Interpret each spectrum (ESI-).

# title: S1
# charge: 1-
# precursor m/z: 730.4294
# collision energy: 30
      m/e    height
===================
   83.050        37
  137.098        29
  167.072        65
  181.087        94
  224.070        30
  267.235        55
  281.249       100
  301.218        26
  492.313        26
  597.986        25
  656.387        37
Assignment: Ion formula probably C37H65NO11P-. Confidence 0.64. RT 214 s.
Assigned peaks: m/z 83.050 C5H7O-; m/z 167.072 C9H11O3-; m/z 181.087 C10H13O3-; m/z 224.070 C7H15NO5P-; m/z 281.249 C18H33O2-

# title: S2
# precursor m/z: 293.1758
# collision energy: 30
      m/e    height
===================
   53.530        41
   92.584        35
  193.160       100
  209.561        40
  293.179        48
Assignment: Ion formula C17H25O4-; adduct and structure open. A better scan would help confirm this. RT 214 s.

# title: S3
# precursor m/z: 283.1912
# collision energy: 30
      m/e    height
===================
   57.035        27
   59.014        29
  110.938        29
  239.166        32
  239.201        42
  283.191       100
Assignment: Likely formula C16H28O4 ([M-H]-, ion C16H27O4-). Confidence 0.83. The spectrum may be mixed. RT 214 s.
Possible structures for C16H28O4 [M-H]- (probability): 0.18 10-Hexyl-11,12-dioxatricyclo[7.2.1.01,6]dodecane-2,3-diol, CCCCCCC1OC23OC1CCC2CCC(O)C3O; 0.82 something else
Assigned peaks: m/z 57.035 C3H5O-; m/z 59.014 C2H3O2-; m/z 239.166 C14H23O3- loss of C2H4O; m/z 239.201 C15H27O2- loss of CO2; m/z 283.191 C16H27O4- (precursor)

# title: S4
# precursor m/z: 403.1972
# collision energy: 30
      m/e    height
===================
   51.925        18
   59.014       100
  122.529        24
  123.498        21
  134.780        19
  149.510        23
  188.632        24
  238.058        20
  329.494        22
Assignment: Ion formula C19H31O9-; adduct and structure open. A better scan would help confirm this. Some main peaks are unassigned, so the spectrum may be mixed. RT 214 s.

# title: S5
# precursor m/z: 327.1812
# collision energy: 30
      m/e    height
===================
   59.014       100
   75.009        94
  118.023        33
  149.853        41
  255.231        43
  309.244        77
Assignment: Ion formula probably C17H27O6-. A better scan would help confirm this. The spectrum may be mixed. RT 214 s.

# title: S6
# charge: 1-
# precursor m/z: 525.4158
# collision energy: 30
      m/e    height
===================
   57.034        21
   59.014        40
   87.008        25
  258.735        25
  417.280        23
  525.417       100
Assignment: Ion formula probably C31H57O6-. A better scan would help confirm this. Confidence 0.82. The spectrum may be mixed. RT 214 s.
Assigned peaks: m/z 57.034 C3H5O-; m/z 59.014 C2H3O2-; m/z 87.008 C3H3O3-; m/z 525.417 C31H57O6- (precursor)

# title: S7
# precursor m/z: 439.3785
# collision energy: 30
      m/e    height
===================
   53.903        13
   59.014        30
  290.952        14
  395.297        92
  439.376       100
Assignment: Ion formula probably C27H51O4-. A better scan would help confirm this. The spectrum may be mixed. RT 214 s.

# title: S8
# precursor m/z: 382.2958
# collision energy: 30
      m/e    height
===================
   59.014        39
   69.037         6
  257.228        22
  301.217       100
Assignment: Ion formula C22H40NO4-; adduct and structure open. A better scan would help confirm this. Confidence 0.95. RT 215 s.
Assigned peaks: m/z 59.014 C2H3O2-; m/z 257.228 C19H29-; m/z 301.217 C20H29O2- loss of C2H11NO2

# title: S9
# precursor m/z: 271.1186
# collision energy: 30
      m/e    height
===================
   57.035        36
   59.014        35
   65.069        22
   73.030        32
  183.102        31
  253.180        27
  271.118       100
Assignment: Ion formula C13H19O6-; adduct and structure open. A better scan would help confirm this. Confidence 0.97. The spectrum may be mixed. RT 215 s.
Assigned peaks: m/z 57.035 C3H5O-; m/z 59.014 C2H3O2-; m/z 73.030 C3H5O2-; m/z 183.102 C10H15O3- loss of C3H4O3; m/z 271.118 C13H19O6- (precursor)

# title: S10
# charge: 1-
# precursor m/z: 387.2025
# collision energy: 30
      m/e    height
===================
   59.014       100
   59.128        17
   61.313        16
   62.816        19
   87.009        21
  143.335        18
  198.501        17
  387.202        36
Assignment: Ion formula probably C19H31O8-. Confidence 0.69. The spectrum may be mixed. RT 215 s.
Assigned peaks: m/z 59.014 C2H3O2-; m/z 87.009 C3H3O3-; m/z 387.202 C19H31O8- (precursor)

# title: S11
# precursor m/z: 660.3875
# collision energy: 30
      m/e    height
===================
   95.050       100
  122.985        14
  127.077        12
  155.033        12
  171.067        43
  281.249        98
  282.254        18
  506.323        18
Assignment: Ion formula probably C33H59NO10P-. RT 215 s.
Assigned peaks: m/z 95.050 C6H7O-; m/z 122.985 C2H4O4P-; m/z 127.077 C7H11O2-; m/z 171.067 C8H11O4-; m/z 281.249 C18H33O2-

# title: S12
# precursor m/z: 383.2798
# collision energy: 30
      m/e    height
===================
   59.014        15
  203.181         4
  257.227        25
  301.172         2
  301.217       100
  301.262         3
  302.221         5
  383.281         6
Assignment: Ion formula probably C22H39O5-. A better scan would help confirm this. Confidence 0.87. The spectrum may be mixed. RT 215 s.
Assigned peaks: m/z 59.014 C2H3O2-; m/z 203.181 C15H23-; m/z 257.227 C19H29-; m/z 301.217 C20H29O2- loss of C2H10O3; m/z 383.281 C22H39O5- (precursor)

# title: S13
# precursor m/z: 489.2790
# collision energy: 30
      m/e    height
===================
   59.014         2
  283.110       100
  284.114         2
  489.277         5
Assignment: Likely formula C28H43O5P ([M-H]-, ion C28H42O5P-). Confidence 0.78. RT 216 s.
Assigned peaks: m/z 283.110 C14H20O4P-; m/z 489.277 C28H42O5P- (precursor)

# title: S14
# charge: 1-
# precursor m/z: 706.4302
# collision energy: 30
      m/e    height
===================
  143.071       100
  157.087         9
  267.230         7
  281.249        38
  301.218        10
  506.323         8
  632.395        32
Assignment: Ion formula probably C35H65NO11P-. RT 216 s.
Assigned peaks: m/z 143.071 C7H11O3-; m/z 157.087 C8H13O3-; m/z 281.249 C18H33O2-

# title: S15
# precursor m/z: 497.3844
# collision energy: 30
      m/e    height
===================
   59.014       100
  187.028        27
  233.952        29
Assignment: Ion formula probably C29H53O6-. Another ion of the same compound would help confirm this. Confidence 0.87. The spectrum may be mixed. RT 216 s.
Assigned peaks: m/z 59.014 C2H3O2-

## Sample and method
Species: Caenorhabditis elegans
Instrument: Thermo Orbitrap ID-X Tribrid
Medium: NGM plates with OP50, 51 mM NaCl
Method: negative mode lipidomics, C18
Time: day 1 adult
Genotype: wild type
Material: whole worms (day 1 adults)
This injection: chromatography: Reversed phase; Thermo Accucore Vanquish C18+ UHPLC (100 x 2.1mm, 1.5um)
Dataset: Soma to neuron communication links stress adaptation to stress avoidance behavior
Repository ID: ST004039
